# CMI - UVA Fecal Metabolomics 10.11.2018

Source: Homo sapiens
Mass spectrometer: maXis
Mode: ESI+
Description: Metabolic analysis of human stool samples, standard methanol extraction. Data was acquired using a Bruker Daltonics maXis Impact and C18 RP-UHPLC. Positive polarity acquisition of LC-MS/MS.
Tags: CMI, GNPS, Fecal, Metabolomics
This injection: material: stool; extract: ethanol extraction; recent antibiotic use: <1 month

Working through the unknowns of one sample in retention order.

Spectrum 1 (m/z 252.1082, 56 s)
Intense (above 50% of base peak) at m/z 136.062 [C5H6N5+].
Moderate (10-50%) at m/z 84.960, 87.079, 117.051, 121.064, 145.015, 163.028, 165.058, 190.052, 223.017.
-> C10H14N5O3+; most likely C10H13N5O3 as [M+H]+. No structure assigned. This scan alone may not settle the call.
Possible structures for C10H13N5O3 [M+H]+ (probability): cordycepin, Nc1ncnc2c1ncn2C1OC(CO)CC1O 0.22 | 5'-deoxyadenosine, CC1OC(n2cnc3c(N)ncnc32)C(O)C1O 0.05 | Deoxyadenosine, Nc1ncnc2c1ncn2C1CC(O)C(CO)O1 0.04 | not listed 0.69

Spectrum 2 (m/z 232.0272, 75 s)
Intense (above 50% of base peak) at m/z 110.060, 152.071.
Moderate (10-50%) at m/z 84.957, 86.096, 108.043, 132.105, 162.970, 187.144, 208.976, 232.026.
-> Ion formula C8H10NO5S+; adduct and structure open.

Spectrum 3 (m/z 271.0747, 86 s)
Intense (above 50% of base peak) at m/z 140.016 [C6H6NOS+], 182.028 [C8H8NO2S+ from *Sc1cc(NC(C)=O)ccc1O].
Moderate (10-50%) at m/z 166.033 [C8H8NOS+], 208.041, 254.050, 271.077 [C11H15N2O4S+ precursor].
Faint (below 10%) at m/z 141.018, 149.005 [C8H5OS+], 183.032, 225.075.
-> [M+H]+ of C11H14N2O4S, probably 3-(Cystein-S-yl)paracetamol, CC(=O)Nc1ccc(O)c(SCC(N)C(=O)O)c1.
Possible structures for C11H14N2O4S [M+H]+ (probability): 3-(Cystein-S-yl)paracetamol, CC(=O)Nc1ccc(O)c(SCC(N)C(=O)O)c1 0.74 | not listed 0.26

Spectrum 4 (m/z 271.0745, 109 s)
Intense (above 50% of base peak) at m/z 140.016 [C6H6NOS+], 182.027 [C8H8NO2S+ from *Sc1cc(NC(C)=O)ccc1O].
Moderate (10-50%) at m/z 208.044, 225.070 [C10H13N2O2S+ (CH2O2 lost)], 271.073 [C11H15N2O4S+ precursor].
Faint (below 10%) at m/z 166.031 [C8H8NOS+], 183.031, 209.045, 254.048 [C11H12NO4S+ (NH3 lost)].
-> [M+H]+ of C11H14N2O4S, probably 3-(Cystein-S-yl)paracetamol, CC(=O)Nc1ccc(O)c(SCC(N)C(=O)O)c1. Class: Carboxylic acids and derivatives.
Possible structures for C11H14N2O4S [M+H]+ (probability): 3-(Cystein-S-yl)paracetamol, CC(=O)Nc1ccc(O)c(SCC(N)C(=O)O)c1 0.74 | CC(=O)Nc1ccc(O)cc1SCC(N)C(=O)O 0.04 | not listed 0.22

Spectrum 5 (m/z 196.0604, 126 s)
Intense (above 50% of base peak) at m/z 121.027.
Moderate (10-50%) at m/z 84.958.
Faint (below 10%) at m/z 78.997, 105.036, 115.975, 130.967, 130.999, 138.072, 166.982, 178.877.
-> Ion formula C9H10NO4+; adduct and structure open.

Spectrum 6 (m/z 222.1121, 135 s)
Intense (above 50% of base peak) at m/z 176.106 [C11H14NO+ (CH2O2 lost)].
Moderate (10-50%) at m/z 77.037, 119.073 [C8H9N+•], 120.082, 131.001, 132.080, 136.952, 222.114 [C12H16NO3+ precursor].
Faint (below 10%) at m/z 179.005, 193.004.
-> C12H16NO3+; most likely C12H15NO3 as [M+H]+. No structure assigned.

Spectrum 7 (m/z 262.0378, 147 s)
Intense (above 50% of base peak) at m/z 182.081 [C9H12NO3+ (SO3 lost)].
Moderate (10-50%) at m/z 108.044 [C6H6NO+], 140.072, 183.085.
Faint (below 10%) at m/z 88.041, 164.070 [C9H10NO2+ (H2O4S lost)], 167.056, 244.116, 262.041.
-> C9H12NO6S+; most likely C9H11NO6S as [M+H]+. No structure assigned.

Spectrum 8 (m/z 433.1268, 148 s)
Intense (above 50% of base peak) at m/z 140.017 [C6H6NOS+].
Moderate (10-50%) at m/z 110.056, 141.021, 182.027 [C8H8NO2S+], 208.046, 337.086 [C15H17N2O5S+ (C2H8O4 lost)], 349.084 [C16H17N2O5S+ (CH8O4 lost)], 361.084 [C17H17N2O5S+ (H8O4 lost)], 379.096 [C17H19N2O6S+ (3 H2O lost)], 380.096.
-> C17H25N2O9S+; most likely C17H24N2O9S as [M+H]+. No structure assigned. This scan alone may not settle the call.

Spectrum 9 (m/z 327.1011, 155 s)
Intense (above 50% of base peak) at m/z 140.016 [C6H6NOS+], 182.027 [C8H8NO2S+].
Moderate (10-50%) at m/z 208.043 [C10H10NO2S+], 281.096 [C13H17N2O3S+ (CH2O2 lost)].
Faint (below 10%) at m/z 141.019, 166.033 [C8H8NOS+], 183.029, 254.049 [C11H12NO4S+ (C3H7NO lost)], 327.098 [C14H19N2O5S+ precursor].
-> C14H19N2O5S+; most likely C14H18N2O5S as [M+H]+. No structure assigned.
Possible structures for C14H18N2O5S [M+H]+ (probability): Tacapenem, CC(O)C1C(=O)N2C(C(=O)O)=C(SC3CNC(=O)C3)C(C)C12 0.30 | not listed 0.70

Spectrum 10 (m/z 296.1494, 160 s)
Intense (above 50% of base peak) at m/z 136.076 [C8H10NO+], 162.055 [C9H8NO2+], 260.130, 278.138 [C15H20NO4+ (H2O lost)].
Moderate (10-50%) at m/z 86.096 [C5H12N+], 91.054 [C7H7+], 232.133 [C14H18NO2+ (CH2O2 + H2O lost)], 261.132, 279.143, 296.152 [C15H22NO5+ precursor].
-> Best ion formula, uncertain: C15H22NO5+.

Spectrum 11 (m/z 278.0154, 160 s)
Intense (above 50% of base peak) at m/z 156.047 [C7H10NOS+], 198.058 [C9H12NO2S+ (SO3 lost)].
Moderate (10-50%) at m/z 108.044 [C6H6NO+], 109.051 [C6H7NO+•], 199.062.
Faint (below 10%) at m/z 150.055 [C8H8NO2+], 278.018 [C9H12NO5S2+ precursor].
-> [M+H]+ of C9H11NO5S2; best candidate, uncertain: 3-(methylthio)acetaminophen sulfate, CSc1cc(NC(C)=O)ccc1OS(=O)(=O)O.
Possible structures for C9H11NO5S2 [M+H]+ (probability): 3-(methylthio)acetaminophen sulfate, CSc1cc(NC(C)=O)ccc1OS(=O)(=O)O 0.56 | not listed 0.44

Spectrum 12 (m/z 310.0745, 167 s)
Intense (above 50% of base peak) at m/z 140.016 [C6H6NOS+].
Moderate (10-50%) at m/z 142.031 [C6H8NOS+], 182.027 [C8H8NO2S+], 184.043 [C8H10NO2S+], 206.029, 207.150, 222.057 [C11H12NO2S+ (C3H4O3 lost)], 232.043 [C12H10NO2S+ (C2H6O3 lost)], 308.186.
Faint (below 10%) at m/z 141.021.
-> C14H16NO5S+; most likely C14H15NO5S as [M+H]+. No structure assigned.

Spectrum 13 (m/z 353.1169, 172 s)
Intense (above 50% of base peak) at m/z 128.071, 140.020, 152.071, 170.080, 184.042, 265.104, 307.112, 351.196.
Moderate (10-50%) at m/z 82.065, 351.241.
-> Best ion formula, uncertain: C16H21N2O5S+.

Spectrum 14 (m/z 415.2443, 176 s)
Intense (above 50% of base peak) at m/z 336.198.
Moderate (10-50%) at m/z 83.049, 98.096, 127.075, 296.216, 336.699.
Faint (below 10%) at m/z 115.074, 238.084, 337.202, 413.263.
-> Tentative formulas, best first: C21H39N2O2S2+ (score 0.39, explains 63%). Small ions: 127.075 C7H11O2+, 98.096 C6H12N+.

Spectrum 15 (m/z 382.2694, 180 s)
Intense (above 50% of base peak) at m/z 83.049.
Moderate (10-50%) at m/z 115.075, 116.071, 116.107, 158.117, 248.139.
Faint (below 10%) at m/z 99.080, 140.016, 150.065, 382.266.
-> Tentative formulas, best first: C20H36N3O4+ (score 0.65, explains 55%). If right, neutral C20H35N3O4, [M+H]+. If C20H36N3O4+: fragment formulas: 158.117 C8H16NO2+, 150.065 C7H8N3O+, 116.107 C6H14NO+, 116.071 C5H10NO2+, 115.075 C6H11O2+, 99.080 C6H11O+, 83.049 C5H7O+.
